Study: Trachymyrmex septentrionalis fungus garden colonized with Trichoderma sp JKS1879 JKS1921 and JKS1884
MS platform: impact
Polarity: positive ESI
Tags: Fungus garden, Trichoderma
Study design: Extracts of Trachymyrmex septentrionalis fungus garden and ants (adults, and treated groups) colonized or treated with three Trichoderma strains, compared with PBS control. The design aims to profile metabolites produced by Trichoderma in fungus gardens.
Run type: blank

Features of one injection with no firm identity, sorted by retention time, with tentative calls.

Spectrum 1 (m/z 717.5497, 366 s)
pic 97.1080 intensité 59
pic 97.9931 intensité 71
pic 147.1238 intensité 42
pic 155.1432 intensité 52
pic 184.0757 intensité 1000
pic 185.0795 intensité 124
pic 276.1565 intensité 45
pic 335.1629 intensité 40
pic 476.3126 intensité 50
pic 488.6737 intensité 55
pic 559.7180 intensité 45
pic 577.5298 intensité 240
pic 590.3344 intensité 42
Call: Tentatively the lipid SM 34:2;O3 (C39H77N2O7P, [M+H]+). Estimated probability 0.51.
Peak formulas, by exact mass: 155.1432: C10H19O+; 476.3126: C24H47NO6P+

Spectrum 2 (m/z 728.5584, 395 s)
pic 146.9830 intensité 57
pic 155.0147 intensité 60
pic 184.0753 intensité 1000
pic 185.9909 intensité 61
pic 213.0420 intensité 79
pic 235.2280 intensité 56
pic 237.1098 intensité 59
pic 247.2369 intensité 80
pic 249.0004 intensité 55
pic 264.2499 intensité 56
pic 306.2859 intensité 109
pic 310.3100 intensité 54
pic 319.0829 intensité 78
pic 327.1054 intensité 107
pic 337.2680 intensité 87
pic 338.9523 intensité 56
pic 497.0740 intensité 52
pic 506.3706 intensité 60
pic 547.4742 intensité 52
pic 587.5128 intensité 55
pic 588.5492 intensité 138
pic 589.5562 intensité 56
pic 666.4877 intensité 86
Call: Best ion formula, uncertain: C41H79NO7P+.
Peak formulas, by exact mass: 310.3100: C20H40NO+; 547.4742: C35H63O4+; 588.5492: C35H75NO3P+; 589.5562: C39H73O3+; 666.4877: C38H69NO6P+

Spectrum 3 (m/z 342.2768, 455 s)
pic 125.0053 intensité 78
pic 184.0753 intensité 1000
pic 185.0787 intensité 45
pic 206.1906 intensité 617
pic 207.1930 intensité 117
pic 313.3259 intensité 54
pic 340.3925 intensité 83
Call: Candidate ion formulas, none certain: C23H36NO+ (score 0.42, explains 41%).

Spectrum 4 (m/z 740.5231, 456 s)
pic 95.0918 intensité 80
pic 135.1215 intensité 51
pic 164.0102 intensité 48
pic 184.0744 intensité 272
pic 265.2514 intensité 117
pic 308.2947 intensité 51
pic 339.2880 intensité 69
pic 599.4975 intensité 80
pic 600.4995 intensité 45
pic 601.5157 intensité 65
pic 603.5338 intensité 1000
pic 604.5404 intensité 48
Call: Candidate ion formulas, none certain: C39H76NNaO8P+ (score 0.08, explains 88%).

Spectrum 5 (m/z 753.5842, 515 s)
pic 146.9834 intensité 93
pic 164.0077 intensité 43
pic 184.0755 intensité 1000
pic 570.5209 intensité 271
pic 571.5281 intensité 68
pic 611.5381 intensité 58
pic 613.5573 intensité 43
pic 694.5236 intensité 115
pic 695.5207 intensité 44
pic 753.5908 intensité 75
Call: Best ion formula, uncertain: C41H83N2NaO6P+. Estimated probability 0.81.
Peak formulas, by exact mass: 146.9834: C2H5NaO4P+; 694.5236: C38H74NNaO6P+; 753.5908: C41H83N2NaO6P+ precursor

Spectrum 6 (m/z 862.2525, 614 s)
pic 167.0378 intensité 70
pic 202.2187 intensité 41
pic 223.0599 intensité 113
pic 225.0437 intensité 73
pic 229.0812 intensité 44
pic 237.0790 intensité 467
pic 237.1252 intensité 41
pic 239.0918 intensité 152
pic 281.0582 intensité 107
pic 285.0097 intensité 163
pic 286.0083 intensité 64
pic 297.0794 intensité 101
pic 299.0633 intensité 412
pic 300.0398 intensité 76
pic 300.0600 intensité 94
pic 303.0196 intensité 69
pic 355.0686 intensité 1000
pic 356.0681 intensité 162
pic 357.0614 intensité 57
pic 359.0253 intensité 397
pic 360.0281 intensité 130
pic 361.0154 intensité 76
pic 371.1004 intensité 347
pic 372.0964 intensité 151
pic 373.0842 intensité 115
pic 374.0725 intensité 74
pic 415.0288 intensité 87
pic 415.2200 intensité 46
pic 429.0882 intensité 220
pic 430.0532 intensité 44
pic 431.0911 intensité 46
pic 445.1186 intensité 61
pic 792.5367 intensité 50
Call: Reads as siloxane background ion. Estimated probability 0.95.

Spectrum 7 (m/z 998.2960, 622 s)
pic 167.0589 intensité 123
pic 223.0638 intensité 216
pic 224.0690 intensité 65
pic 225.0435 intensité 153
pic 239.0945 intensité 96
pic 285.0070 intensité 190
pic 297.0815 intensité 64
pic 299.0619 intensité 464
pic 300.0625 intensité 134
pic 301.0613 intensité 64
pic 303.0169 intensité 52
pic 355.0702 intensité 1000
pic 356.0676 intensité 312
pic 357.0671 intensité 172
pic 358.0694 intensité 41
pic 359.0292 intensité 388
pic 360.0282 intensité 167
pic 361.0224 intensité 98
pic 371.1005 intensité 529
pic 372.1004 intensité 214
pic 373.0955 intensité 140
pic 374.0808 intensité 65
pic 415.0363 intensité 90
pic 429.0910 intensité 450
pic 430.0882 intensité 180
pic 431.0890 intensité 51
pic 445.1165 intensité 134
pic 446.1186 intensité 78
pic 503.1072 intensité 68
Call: Reads as siloxane background ion. Estimated probability 0.95.

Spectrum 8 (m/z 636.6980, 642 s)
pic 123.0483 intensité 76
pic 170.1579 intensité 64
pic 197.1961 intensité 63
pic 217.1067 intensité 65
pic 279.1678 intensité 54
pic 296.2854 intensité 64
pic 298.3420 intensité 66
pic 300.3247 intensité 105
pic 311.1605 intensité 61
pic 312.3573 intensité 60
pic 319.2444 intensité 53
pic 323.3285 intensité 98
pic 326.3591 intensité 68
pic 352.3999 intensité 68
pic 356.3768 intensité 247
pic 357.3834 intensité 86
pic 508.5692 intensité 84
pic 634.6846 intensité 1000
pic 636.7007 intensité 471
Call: Candidate ion formulas, none certain: C43H90NO+ (score 0.10, explains 21%).

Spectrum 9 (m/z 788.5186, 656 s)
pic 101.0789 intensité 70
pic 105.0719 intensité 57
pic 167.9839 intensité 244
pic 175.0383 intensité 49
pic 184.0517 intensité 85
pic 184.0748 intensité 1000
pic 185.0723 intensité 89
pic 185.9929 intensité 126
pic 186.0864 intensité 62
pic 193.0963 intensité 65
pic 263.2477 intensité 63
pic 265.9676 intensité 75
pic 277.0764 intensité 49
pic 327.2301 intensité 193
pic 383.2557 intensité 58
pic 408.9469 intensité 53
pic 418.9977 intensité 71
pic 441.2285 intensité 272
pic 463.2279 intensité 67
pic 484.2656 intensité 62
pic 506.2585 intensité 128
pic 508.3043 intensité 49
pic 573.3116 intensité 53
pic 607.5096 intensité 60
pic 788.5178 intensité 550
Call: Best ion formula, uncertain: C43H76NNaO8P+. Estimated probability 0.51.
Peak formulas, by exact mass: 167.9839: C4H4NNaO3P+; 185.9929: C4H6NNaO4P+; 788.5178: C43H76NNaO8P+ precursor
